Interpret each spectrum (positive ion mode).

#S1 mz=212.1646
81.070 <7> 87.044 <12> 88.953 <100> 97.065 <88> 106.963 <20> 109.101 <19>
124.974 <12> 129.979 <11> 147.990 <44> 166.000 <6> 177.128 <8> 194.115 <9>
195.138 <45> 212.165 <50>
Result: Mass differences fit NH3 to 195.138. Fragments: 195.138 C12H19O2+, 97.065 C6H9O+. Ion formula C12H22NO2+; adduct and structure open. RT = 270 s

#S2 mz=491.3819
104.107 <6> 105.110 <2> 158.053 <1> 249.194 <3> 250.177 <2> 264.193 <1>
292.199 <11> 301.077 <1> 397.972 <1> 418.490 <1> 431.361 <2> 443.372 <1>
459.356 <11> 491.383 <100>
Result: Mass differences fit CH4O to 459.356, C2H4O2 to 431.361. Small ions: 104.107 C5H14NO+. Possible markers: 104.107 (choline). RT = 617 s

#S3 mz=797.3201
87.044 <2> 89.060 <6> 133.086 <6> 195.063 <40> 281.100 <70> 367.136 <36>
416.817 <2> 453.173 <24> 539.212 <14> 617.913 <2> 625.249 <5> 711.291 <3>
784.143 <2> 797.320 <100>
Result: Main product ions: 453.173 C20H30NaO10+, 367.136 C16H24NaO8+, 281.100 C12H18NaO6+, 195.063 C8H12NaO4+, 133.086 C6H13O3+, 89.060 C4H9O2+. Ion C36H54NaO18+, likely [M+Na]+ of C36H54O18; structure open. RT = 623 s.
Ranked candidates for C36H54O18 [M+Na]+: CC1CC(=O)OC(C)CC(=O)OC(C)CC(=O)OC(C)CC(=O)OC(C)CC(=O)OC(C)CC(=O)OC(C)CC(=O)OC(C)CC(=O)OC(C)CC(=O)O1 (in silico) 18% | none of these 82%

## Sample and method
Mass spectrometer: Q Exactive
Method: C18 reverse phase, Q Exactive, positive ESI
Run type: blank
Dataset: Lab ETNP 2017 and 2018
